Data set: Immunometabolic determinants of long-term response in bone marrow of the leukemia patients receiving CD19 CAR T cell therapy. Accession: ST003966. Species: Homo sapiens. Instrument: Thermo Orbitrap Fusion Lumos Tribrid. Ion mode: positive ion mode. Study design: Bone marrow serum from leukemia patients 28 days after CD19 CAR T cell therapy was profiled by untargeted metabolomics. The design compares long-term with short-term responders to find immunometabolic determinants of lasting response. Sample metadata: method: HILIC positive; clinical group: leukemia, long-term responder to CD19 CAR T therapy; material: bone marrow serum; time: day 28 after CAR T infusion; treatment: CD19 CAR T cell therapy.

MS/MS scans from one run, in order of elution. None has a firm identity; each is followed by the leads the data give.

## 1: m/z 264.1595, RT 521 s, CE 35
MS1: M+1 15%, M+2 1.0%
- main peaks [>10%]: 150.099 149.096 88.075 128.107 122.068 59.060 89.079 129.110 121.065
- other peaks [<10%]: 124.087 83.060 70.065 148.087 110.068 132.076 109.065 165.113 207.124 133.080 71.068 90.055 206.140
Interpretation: Ion C15H22NO3+, likely [M+H]+ of C15H21NO3; structure open. Much of the strong signal is not assigned to this ion.

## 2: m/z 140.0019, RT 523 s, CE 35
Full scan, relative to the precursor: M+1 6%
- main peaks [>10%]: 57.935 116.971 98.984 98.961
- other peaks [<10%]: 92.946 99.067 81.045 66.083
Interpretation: Reads as inorganic or metal-containing ion. (p = 0.80)

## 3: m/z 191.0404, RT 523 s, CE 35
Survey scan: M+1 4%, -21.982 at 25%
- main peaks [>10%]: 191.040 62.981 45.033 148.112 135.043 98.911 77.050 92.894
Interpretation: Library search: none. No confident formula.

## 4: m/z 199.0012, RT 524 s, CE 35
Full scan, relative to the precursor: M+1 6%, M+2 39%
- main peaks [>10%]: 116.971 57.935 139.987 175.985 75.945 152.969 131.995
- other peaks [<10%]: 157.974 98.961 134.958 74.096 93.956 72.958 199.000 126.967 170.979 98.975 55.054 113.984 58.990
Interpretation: Reads as inorganic or metal-containing ion. (p = 0.80)

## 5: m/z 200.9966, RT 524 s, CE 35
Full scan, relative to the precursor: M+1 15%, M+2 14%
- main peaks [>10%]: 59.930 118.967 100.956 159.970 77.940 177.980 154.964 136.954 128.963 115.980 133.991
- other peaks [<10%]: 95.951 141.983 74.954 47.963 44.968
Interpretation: Reads as inorganic or metal-containing ion. (p = 0.80)

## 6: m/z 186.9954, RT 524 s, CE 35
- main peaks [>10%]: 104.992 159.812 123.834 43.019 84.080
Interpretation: Probably not a sample metabolite as such: salt cluster ion, C4H6O4Na3+. A better scan would help confirm this. (p = 0.95)

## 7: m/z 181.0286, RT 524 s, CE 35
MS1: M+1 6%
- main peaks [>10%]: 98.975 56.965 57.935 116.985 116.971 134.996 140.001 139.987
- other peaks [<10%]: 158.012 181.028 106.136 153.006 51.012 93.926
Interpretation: Reads as inorganic or metal-containing ion. (p = 0.80)

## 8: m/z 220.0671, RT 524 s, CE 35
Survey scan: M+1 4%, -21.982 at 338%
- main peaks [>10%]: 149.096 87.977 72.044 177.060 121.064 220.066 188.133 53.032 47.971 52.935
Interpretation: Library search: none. No confident formula. Neutral losses: HNCO to 177.060. By mass alone: 72.044 C3H6NO+.
